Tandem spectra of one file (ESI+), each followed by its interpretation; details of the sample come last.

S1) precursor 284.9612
ABUNDANT, > 30 %: m/z 222.969
LESS ABUNDANT, 5–30 %: m/z 87.905 / 125.000 / 160.977 / 186.992 / 223.972 / 230.020 / 257.110 / 257.247 / 273.193
Annotation: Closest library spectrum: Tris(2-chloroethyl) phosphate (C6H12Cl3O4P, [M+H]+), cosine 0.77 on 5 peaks; too weak to name it. RT = 0.5 min

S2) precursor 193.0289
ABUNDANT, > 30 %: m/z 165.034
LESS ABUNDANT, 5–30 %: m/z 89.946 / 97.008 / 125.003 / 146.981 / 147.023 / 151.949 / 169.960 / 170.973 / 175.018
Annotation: Tentative formulas, best first: C5H9N2O4S+ 0.09. Neutral losses: H2O to 175.018, CO to 165.034, CH2O2 to 147.023. RT = 0.6 min

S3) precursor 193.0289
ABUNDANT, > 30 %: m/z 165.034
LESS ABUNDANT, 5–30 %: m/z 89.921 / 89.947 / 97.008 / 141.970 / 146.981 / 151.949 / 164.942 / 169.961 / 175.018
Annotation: Neutral losses: H2O to 175.018, CO to 165.034. RT = 0.9 min

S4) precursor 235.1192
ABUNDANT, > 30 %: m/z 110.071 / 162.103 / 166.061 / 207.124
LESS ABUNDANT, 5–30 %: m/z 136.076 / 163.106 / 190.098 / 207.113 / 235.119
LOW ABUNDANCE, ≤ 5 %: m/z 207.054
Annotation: [M+H]+ of C11H14N4O2; best candidate, uncertain: Cyclo(his-pro), O=C1C(Cc2cnc[nH]2)N=C(O)C2CCCN12. Class: Carboxylic acids and derivatives. Estimated probability 0.56. RT = 1.2 min.
Candidates, with the chance of each: 0.56 Cyclo(his-pro), O=C1C(Cc2cnc[nH]2)N=C(O)C2CCCN12 as [M+H]+ | 0.05 Pro-His, O=C(O)C(Cc1cnc[nH]1)NC(=O)C1CCCN1 as [M+H-H2O]+ | 0.39 something else
Assigned peaks: 110.071 C5H8N3+ | 136.076 C8H10NO+ (loss of C3H5N3O) | 162.103 C9H12N3+ (loss of C2H3NO2) | 166.061 C7H8N3O2+ (loss of C4H7N) | 190.098 C10H12N3O+ (loss of CH3NO) | 207.124 C10H15N4O+ (loss of CO) | 235.119 C11H15N4O2+ precursor

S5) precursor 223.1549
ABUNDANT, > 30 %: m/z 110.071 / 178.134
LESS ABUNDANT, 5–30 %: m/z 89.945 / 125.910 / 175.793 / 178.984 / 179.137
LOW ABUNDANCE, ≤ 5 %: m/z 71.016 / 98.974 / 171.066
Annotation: Neutral losses: CH3NO to 178.134. RT = 1.7 min

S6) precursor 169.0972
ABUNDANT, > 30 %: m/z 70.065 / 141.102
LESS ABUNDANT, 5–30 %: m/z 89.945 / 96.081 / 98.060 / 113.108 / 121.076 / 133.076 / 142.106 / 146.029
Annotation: [M+H]+ of C8H12N2O2; best candidate, uncertain: Cyclo(-Ala-Pro), CC1N=C(O)C2CCCN2C1=O. Class: Carboxylic acids and derivatives. Estimated probability 0.64. RT = 2.1 min.
Candidates for C8H12N2O2 [M+H]+, with the chance of each: 0.64 Cyclo(-Ala-Pro), CC1N=C(O)C2CCCN2C1=O | 0.03 CC1C(=O)NC(=O)C2CCCN12 | 0.33 something else
Assigned peaks: 70.065 C4H8N+ (loss of C4H5NO2) | 96.081 C6H10N+ (loss of C2H3NO2) | 98.060 C5H8NO+ (loss of C3H5NO) | 113.108 C6H13N2+ (loss of C2O2) | 121.076 C7H9N2+ (loss of CH4O2) | 133.076 C8H9N2+ (loss of 2 H2O) | 141.102 C7H13N2O+ (loss of CO)

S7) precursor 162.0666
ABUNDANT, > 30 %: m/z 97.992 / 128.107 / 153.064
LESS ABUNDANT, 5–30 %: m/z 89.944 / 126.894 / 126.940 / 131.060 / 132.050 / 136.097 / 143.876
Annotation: No confident match or formula. RT = 2.5 min

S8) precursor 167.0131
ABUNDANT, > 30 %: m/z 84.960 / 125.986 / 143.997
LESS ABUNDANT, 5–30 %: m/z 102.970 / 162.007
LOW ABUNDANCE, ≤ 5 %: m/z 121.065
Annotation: Reads as inorganic or metal-containing ion. Estimated probability 0.80. RT = 3.1 min

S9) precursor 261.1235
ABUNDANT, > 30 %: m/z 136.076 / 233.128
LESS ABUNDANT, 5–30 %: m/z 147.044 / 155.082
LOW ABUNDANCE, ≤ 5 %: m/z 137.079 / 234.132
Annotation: [M+H]+ of C14H16N2O3; probably cyclo(tyrosyl-prolyl), O=C1NC(Cc2ccc(O)cc2)C(=O)N2CCCC12 or a near isomer. Estimated probability 0.79. RT = 3.9 min.
Candidates for C14H16N2O3 [M+H]+, with the chance of each: 0.79 cyclo(tyrosyl-prolyl), O=C1NC(Cc2ccc(O)cc2)C(=O)N2CCCC12 | 0.04 O=C1NC2CCCN(C2=O)C1Cc1ccc(O)cc1 | 0.17 something else
Assigned peaks: 136.076 C8H10NO+ | 147.044 C9H7O2+ | 155.082 C7H11N2O2+ | 233.128 C13H17N2O2+ (loss of CO)

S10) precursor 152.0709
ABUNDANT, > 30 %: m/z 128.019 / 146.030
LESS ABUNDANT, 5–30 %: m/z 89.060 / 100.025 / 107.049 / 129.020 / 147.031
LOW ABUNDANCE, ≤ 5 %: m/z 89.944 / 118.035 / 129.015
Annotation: Neutral losses: CH3NO to 107.049. RT = 4.5 min

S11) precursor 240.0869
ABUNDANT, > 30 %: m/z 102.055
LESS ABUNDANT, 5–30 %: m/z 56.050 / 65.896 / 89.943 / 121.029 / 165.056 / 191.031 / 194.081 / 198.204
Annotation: C11H14NO5+; most likely C11H13NO5 as [M+H]+. No structure assigned. Class: Carboxylic acids and derivatives. Estimated probability 0.70. RT = 5.1 min.
Assigned peaks: 56.050 C3H6N+ | 102.055 C4H8NO2+ | 121.029 C7H5O2+ | 194.081 C10H12NO3+ (loss of CH2O2)

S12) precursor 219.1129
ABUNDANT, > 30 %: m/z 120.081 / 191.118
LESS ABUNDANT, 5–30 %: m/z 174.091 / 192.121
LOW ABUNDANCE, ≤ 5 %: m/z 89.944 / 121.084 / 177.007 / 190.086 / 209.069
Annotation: C12H15N2O2+; most likely C12H14N2O2 as [M+H]+. No structure assigned. Estimated probability 0.87. RT = 5.8 min.
Candidates for C12H14N2O2 [M+H]+, with the chance of each: 0.25 Rogletimide, CCC1(c2ccncc2)CCC(=O)NC1=O | 0.09 Cyclo(L-Phe-Ala), CC1NC(=O)C(Cc2ccccc2)NC1=O | 0.66 something else
Assigned peaks: 120.081 C8H10N+ (loss of C4H5NO2) | 174.091 C11H12NO+ (loss of CH3NO) | 191.118 C11H15N2O+ (loss of CO)

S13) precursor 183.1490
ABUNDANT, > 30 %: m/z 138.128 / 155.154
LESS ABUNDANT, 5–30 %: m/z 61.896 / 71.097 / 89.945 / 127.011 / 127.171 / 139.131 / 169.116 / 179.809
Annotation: Best ion formula, uncertain: C10H19N2O+. This scan alone may not settle the call. Estimated probability 0.52. RT = 5.9 min.
Assigned peaks: 138.128 C9H16N+ (loss of CH3NO) | 155.154 C9H19N2+ (loss of CO)

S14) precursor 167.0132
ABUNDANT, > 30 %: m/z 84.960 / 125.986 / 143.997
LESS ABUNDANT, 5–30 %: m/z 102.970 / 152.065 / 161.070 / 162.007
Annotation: Reads as inorganic or metal-containing ion. Estimated probability 0.80. RT = 6.3 min

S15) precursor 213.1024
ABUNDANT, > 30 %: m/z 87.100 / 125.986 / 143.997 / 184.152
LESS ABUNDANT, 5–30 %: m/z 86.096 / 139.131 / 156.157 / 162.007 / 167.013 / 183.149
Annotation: Unknown. RT = 6.4 min

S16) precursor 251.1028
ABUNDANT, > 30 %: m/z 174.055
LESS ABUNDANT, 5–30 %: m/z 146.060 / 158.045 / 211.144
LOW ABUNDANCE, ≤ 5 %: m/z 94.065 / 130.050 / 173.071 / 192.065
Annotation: [M+H]+ of C12H14N2O4, probably 2-acetamido-4-(2-aminophenyl)-4-oxobutanoic acid, CC(=O)NC(CC(=O)c1ccccc1N)C(=O)O. Estimated probability 0.72. RT = 6.4 min.
Candidates for C12H14N2O4 [M+H]+, with the chance of each: 0.72 2-acetamido-4-(2-aminophenyl)-4-oxobutanoic acid, CC(=O)NC(CC(=O)c1ccccc1N)C(=O)O | 0.28 something else
Assigned peaks: 146.060 C9H8NO+ | 158.045 C6H8NO4+ (loss of C6H7N) | 174.055 C10H8NO2+ (loss of C2H7NO2) | 192.065 C10H10NO3+ (loss of C2H5NO)

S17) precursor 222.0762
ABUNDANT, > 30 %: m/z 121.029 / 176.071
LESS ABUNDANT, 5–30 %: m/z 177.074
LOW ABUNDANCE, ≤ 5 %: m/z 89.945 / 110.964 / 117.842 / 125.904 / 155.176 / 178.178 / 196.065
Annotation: Tentative formulas, best first: C11H12NO4+ 0.78. If right, neutral C11H11NO4, [M+H]+. Assuming C11H12NO4+: fragment formulas: 176.071 C10H10NO2+, 121.029 C7H5O2+. Neutral losses: CH2O2 to 176.071. RT = 7.7 min

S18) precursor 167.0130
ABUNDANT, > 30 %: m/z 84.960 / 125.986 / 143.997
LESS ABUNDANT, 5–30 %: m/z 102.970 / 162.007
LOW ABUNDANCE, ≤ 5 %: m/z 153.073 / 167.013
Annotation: Reads as inorganic or metal-containing ion. Estimated probability 0.80. RT = 8.0 min

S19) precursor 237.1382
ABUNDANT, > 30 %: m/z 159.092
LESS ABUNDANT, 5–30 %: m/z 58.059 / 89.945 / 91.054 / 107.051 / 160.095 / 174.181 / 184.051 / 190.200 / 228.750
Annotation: Neutral losses: C6H6 to 159.092. RT = 8.1 min

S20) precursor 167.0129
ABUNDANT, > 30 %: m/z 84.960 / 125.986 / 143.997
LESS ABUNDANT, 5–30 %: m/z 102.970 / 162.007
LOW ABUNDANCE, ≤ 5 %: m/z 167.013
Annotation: Reads as inorganic or metal-containing ion. Estimated probability 0.80. RT = 8.3 min

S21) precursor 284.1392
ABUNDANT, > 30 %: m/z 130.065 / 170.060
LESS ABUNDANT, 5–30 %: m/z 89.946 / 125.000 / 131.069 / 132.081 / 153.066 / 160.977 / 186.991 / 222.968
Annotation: [M+H]+ of C16H17N3O2; probably cyclo(L-Trp-L-Pro), O=C1NC(Cc2c[nH]c3ccccc23)C(=O)N2CCCC12 or a near isomer. Estimated probability 0.90. RT = 8.3 min.
Candidates for C16H17N3O2 [M+H]+, with the chance of each: 0.90 cyclo(L-Trp-L-Pro), O=C1NC(Cc2c[nH]c3ccccc23)C(=O)N2CCCC12 | 0.10 something else
Assigned peaks: 130.065 C9H8N+ | 132.081 C9H10N+ | 153.066 C7H9N2O2+ | 170.060 C11H8NO+

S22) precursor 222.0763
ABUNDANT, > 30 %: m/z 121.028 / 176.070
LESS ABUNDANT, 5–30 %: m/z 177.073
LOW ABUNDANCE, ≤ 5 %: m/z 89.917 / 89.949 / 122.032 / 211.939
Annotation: Tentative formulas, best first: C11H12NO4+ 0.84. If right, neutral C11H11NO4, [M+H]+. Assuming C11H12NO4+: fragment formulas: 176.070 C10H10NO2+, 121.028 C7H5O2+. Neutral losses: CH2O2 to 176.070. RT = 8.7 min

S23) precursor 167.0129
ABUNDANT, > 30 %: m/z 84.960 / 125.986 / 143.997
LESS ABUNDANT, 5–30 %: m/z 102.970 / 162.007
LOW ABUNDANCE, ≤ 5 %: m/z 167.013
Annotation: Reads as inorganic or metal-containing ion. Estimated probability 0.80. RT = 9.0 min

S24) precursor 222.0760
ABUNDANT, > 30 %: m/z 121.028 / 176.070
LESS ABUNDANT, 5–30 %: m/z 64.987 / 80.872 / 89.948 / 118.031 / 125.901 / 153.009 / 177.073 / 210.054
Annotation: Tentative formulas, best first: C11H12NO4+ 0.66. If right, neutral C11H11NO4, [M+H]+. Assuming C11H12NO4+: peaks explained: 176.070 C10H10NO2+, 121.028 C7H5O2+, 64.987 HO4+. Neutral losses: CH2O2 to 176.070. RT = 9.6 min

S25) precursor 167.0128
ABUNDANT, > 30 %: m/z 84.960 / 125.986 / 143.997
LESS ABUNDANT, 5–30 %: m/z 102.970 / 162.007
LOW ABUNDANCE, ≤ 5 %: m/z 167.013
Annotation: Reads as inorganic or metal-containing ion. Estimated probability 0.80. RT = 10.1 min

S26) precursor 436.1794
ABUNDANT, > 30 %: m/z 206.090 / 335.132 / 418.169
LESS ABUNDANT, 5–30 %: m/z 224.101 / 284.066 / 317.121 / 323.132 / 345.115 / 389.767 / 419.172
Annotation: Neutral losses: H2O to 418.169, C3H9NO2 to 345.115. RT = 10.5 min

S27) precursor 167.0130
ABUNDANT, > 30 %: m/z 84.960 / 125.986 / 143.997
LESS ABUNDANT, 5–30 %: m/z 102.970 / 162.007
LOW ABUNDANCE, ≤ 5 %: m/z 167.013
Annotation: Reads as inorganic or metal-containing ion. Estimated probability 0.80. RT = 10.8 min

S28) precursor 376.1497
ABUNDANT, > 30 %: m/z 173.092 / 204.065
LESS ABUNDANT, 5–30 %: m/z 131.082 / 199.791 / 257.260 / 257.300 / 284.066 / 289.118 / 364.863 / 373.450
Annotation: Not annotated. RT = 11.4 min

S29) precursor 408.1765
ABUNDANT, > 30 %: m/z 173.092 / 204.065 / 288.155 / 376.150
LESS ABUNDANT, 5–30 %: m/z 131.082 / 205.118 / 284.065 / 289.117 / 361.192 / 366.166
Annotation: Best ion formula, uncertain: C19H26N3O7+. Estimated probability 0.63. RT = 11.4 min.
Assigned peaks: 131.082 C5H11N2O2+ | 173.092 C7H13N2O3+ | 204.065 C11H10NO3+ | 205.118 C8H17N2O4+ | 288.155 C12H22N3O5+ | 366.166 C17H24N3O6+ (loss of C2H2O) | 376.150 C18H22N3O6+ (loss of CH4O)

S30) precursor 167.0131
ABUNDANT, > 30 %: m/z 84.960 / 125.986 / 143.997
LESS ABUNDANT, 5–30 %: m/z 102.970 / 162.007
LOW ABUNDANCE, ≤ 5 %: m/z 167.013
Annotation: Reads as inorganic or metal-containing ion. Estimated probability 0.80. RT = 11.5 min

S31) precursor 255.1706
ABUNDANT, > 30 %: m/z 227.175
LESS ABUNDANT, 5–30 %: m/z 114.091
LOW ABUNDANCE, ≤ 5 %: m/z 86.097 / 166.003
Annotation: C13H23N2O3+; most likely C13H22N2O3 as [M+H]+. No structure assigned. Class: Carboxylic acids and derivatives. Estimated probability 0.87. RT = 11.7 min.
Assigned peaks: 114.091 C6H12NO+ | 227.175 C12H23N2O2+ (loss of CO)

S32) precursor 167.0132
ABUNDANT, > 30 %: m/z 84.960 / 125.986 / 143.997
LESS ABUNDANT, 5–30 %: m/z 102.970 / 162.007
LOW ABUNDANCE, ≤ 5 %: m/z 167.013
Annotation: Reads as inorganic or metal-containing ion. Estimated probability 0.80. RT = 12.2 min

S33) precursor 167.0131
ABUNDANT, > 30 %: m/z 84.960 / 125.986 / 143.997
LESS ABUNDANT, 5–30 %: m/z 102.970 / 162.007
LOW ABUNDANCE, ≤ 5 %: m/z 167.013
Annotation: Reads as inorganic or metal-containing ion. Estimated probability 0.80. RT = 12.8 min

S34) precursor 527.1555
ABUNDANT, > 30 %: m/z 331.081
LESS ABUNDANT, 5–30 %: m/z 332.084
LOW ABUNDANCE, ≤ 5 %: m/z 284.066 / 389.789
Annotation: Tentative formulas, best first: C27H27O11+ 0.19. RT = 13.2 min

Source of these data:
Organism: Rhodococcus erythropolis
Study design: Actinobacteria isolated from ancient polar environments were cultured and their extracts profiled by LC-MS to assess specialized metabolite potential. Each isolate has two runs, and the study compares metabolite profiles across isolates and taxa.
This injection: strain: KRD175
Dataset: Awakening ancient polar Actinobacteria: diversity, evolution and specialized metabolite potential
